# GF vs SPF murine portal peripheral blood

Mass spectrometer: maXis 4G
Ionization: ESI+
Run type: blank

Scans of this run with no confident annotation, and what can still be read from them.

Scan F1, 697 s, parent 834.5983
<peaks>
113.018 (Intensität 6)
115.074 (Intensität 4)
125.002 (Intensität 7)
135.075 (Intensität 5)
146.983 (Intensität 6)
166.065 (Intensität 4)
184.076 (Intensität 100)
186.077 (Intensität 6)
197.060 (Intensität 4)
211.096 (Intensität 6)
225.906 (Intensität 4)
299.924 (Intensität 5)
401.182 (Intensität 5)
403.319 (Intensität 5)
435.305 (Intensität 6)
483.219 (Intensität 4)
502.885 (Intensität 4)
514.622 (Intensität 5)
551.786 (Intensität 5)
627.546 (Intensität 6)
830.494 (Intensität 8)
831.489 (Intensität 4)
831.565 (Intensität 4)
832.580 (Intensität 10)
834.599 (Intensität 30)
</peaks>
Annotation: Likely the lipid PC 40:6 (C48H84NO8P, [M+H]+). Estimated probability 0.82.
Fragment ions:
- 184.076 C12H10NO+
- 186.077 C8H12NO4+
- 197.060 C6H14O5P+
- 483.219 C24H36O8P+
- 834.599 precursor

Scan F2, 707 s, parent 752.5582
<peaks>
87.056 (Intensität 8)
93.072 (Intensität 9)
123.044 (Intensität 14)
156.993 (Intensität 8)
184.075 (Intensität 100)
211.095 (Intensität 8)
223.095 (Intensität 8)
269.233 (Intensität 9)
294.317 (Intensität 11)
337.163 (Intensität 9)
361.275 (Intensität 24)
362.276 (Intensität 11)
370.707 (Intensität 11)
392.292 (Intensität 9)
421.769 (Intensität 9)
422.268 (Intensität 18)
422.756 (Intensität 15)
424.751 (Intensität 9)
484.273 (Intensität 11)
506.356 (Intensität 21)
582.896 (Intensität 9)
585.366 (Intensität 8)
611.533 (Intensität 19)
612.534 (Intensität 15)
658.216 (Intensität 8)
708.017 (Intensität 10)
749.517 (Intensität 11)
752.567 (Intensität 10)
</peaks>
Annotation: Ion formula probably C43H79NO7P+. Class: Glycerophospholipids. Estimated probability 0.84.
Fragment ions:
- 184.075 C5H15NO4P+
- 294.317 C20H40N+
- 361.275 C23H37O3+
- 422.268 C20H41NO6P+
- 506.356 C30H51O4P+•
- 752.567 precursor

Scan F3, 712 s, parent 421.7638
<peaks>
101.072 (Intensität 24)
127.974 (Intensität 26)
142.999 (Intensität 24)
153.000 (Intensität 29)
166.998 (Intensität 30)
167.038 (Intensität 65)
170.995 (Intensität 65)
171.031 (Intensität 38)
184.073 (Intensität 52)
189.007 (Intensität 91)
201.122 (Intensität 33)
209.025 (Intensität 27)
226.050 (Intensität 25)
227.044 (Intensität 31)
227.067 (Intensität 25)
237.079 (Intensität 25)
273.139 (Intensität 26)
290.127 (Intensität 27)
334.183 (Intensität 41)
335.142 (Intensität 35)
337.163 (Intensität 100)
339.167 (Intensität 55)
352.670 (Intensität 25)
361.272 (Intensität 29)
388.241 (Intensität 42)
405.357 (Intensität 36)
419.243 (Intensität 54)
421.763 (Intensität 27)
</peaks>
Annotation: Unassigned.

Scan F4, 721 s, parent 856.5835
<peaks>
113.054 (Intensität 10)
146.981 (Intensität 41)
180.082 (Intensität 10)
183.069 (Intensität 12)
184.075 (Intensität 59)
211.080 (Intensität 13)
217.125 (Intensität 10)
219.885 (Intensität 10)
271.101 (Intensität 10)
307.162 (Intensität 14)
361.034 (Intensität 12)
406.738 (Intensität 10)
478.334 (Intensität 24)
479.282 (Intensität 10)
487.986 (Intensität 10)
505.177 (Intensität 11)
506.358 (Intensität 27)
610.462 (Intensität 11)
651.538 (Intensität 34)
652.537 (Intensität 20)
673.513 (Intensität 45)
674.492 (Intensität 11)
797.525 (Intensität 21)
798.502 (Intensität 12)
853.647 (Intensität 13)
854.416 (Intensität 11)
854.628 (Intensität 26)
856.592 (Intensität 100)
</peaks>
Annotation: Ion formula probably C48H84NNaO8P+. This scan alone may not settle the call. Estimated probability 0.71.
Fragment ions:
- 180.082 C13H10N+
- 183.069 C12H9NO+•
- 271.101 C19H13NO+•
- 652.537 C42H70NO4+
- 856.592 precursor

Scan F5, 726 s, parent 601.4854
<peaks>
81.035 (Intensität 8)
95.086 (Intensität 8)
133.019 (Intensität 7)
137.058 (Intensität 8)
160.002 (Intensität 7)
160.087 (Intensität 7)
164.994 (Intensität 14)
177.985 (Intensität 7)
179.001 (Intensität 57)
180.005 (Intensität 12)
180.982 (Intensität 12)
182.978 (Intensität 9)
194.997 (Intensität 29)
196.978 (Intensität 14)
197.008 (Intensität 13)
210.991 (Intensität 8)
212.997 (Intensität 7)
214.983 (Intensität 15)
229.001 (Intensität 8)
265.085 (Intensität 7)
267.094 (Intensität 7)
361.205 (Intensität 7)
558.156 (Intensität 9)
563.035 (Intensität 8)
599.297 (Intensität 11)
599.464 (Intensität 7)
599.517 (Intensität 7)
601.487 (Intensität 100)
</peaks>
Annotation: Not annotated.

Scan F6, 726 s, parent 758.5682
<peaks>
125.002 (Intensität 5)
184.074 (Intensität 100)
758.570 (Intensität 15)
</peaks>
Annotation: Tentatively the lipid PC 34:2 (C42H80NO8P, [M+H]+). Estimated probability 0.54.
Fragment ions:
- 184.074 C5H15NO4P+
- 758.570 precursor

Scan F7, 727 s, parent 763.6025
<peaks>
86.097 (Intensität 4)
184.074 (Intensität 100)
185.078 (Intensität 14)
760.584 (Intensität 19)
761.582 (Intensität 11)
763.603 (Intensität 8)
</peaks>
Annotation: Tentatively the lipid PC 34:0 (C42H84NO8P, [M+H]+). The selected precursor is its M+1 isotope peak. Estimated probability 0.65.

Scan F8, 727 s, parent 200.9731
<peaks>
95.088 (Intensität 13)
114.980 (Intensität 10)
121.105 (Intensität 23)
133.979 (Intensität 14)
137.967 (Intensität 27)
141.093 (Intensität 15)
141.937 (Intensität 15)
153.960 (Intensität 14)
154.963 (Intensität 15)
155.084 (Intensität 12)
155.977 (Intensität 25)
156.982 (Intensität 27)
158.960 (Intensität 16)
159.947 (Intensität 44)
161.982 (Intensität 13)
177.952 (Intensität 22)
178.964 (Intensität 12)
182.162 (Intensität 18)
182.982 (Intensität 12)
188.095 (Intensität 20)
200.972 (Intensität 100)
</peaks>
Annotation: Likely inorganic or metal-containing ion. Estimated probability 0.65.

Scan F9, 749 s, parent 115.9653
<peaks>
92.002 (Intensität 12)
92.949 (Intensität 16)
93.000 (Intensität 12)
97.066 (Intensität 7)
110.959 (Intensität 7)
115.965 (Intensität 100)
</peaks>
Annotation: Likely inorganic or metal-containing ion. This scan alone may not settle the call. Estimated probability 0.78.

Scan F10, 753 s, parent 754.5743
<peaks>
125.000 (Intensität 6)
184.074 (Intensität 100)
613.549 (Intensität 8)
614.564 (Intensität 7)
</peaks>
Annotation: Ion formula probably C43H81NO7P+. Class: Glycerophospholipids. Estimated probability 0.82.
Fragment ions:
- 125.000 C2H6O4P+
- 184.074 C5H15NO4P+
- 614.564 C37H77NO3P+

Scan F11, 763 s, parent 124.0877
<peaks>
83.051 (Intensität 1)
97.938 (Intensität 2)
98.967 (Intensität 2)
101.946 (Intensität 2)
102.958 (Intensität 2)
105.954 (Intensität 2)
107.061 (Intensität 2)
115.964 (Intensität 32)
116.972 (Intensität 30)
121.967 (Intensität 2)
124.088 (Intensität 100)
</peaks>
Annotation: Ion formula probably C6H10N3+.

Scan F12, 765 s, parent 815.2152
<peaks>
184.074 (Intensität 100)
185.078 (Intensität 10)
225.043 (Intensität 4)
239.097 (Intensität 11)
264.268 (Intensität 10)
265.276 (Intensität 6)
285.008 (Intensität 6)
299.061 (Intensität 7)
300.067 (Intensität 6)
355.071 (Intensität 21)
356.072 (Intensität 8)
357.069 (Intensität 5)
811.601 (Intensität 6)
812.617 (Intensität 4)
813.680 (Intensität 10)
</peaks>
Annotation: Likely siloxane background ion. This scan alone may not settle the call. Estimated probability 0.93.

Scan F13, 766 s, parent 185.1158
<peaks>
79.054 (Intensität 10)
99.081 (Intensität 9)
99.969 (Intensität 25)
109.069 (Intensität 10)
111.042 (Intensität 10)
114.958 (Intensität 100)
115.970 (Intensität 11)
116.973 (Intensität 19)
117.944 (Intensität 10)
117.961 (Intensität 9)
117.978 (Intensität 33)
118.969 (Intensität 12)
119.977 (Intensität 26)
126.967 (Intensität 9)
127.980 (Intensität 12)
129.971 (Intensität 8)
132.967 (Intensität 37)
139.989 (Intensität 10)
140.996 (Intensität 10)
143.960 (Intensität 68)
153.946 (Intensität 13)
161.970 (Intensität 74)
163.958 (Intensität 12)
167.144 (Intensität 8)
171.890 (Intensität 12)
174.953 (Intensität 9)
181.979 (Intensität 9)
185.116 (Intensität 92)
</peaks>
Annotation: Unassigned.

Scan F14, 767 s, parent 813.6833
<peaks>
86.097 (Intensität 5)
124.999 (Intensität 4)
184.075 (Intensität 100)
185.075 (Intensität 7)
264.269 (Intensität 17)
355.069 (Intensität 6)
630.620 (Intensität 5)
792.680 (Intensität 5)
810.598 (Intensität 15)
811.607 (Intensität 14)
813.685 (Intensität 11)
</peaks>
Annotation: Likely the lipid SM 42:2;O2 (C47H93N2O6P, [M+H]+). Estimated probability 0.77.
Fragment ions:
- 86.097 C5H12N+
- 124.999 C4HN2O3+
- 184.075 C5H15NO4P+
- 264.269 C18H34N+
- 630.620 C42H80NO2+

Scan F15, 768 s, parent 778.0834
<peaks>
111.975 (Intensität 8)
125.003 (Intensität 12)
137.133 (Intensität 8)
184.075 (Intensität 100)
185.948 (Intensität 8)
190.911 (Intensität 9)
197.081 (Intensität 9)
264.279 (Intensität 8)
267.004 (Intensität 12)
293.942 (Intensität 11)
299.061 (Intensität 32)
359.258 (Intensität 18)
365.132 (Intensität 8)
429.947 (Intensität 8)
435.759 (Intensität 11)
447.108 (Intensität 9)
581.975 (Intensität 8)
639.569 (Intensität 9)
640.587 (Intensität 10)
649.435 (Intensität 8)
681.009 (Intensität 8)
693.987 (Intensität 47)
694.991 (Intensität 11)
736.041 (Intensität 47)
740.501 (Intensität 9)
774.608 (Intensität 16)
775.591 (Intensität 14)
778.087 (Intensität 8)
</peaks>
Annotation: Neutral losses: C3H6 to 736.041.

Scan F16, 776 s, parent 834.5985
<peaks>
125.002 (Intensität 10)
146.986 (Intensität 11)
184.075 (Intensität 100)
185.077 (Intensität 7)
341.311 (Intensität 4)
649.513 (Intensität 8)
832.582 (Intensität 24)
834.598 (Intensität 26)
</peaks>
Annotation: Likely the lipid PC 40:6 (C48H84NO8P, [M+H]+). This scan alone may not settle the call. Estimated probability 0.76.
Fragment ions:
- 146.986 C4H4O4P+
- 184.075 C5H15NO4P+
- 834.598 precursor

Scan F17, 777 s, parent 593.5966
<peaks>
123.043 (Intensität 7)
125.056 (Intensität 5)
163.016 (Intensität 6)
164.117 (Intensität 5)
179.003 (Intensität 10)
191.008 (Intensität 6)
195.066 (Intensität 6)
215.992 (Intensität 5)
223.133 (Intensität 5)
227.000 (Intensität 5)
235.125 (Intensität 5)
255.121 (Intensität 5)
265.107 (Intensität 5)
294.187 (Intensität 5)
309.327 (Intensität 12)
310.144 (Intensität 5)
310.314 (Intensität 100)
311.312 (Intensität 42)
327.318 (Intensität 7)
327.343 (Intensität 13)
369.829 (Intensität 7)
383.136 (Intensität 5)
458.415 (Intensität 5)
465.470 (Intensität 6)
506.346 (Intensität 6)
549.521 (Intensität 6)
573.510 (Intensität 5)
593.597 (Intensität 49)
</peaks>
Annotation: Likely formula C38H76N2O2 ([M+H]+, ion C38H77N2O2+). Class: Fatty Acyls. Estimated probability 0.75.
Fragment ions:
- 309.327 C20H41N2+
- 310.314 C20H40NO+
- 465.470 C31H61O2+
- 593.597 precursor
Candidates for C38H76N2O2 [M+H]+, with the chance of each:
- CCCCCCCCCCCCCCCCCC(=O)NCCNC(=O)CCCCCCCCCCCCCCCCC 0.44
- CC(C)CCCCCCCCCCCCCCC(=O)NCCNC(=O)CCCCCCCCCCCCCCC(C)C 0.08
- something else 0.48

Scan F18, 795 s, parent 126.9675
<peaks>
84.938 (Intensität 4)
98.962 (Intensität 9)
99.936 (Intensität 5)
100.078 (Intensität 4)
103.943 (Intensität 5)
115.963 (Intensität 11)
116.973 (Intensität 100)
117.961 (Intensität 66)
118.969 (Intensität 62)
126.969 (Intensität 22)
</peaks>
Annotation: Likely inorganic or metal-containing ion. Estimated probability 0.80.

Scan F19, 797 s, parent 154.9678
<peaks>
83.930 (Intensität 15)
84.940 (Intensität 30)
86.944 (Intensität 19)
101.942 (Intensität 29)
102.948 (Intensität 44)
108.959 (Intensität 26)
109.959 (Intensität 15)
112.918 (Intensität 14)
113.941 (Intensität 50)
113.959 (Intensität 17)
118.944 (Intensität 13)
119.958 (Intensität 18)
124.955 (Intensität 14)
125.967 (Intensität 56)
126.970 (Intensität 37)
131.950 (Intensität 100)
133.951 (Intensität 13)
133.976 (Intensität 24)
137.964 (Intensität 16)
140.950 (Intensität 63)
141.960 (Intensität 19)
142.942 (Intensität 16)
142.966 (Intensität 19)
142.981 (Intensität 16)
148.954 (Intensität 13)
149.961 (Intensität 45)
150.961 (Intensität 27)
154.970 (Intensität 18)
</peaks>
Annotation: Likely inorganic or metal-containing ion. Estimated probability 0.65.

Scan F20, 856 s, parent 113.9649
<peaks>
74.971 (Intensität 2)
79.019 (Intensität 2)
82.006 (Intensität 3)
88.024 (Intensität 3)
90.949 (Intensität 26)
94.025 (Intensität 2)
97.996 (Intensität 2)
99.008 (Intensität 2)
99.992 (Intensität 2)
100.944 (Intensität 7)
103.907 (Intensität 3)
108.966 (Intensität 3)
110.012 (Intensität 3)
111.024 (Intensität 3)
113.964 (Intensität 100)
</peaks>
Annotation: Likely inorganic or metal-containing ion. This scan alone may not settle the call. Estimated probability 0.74.
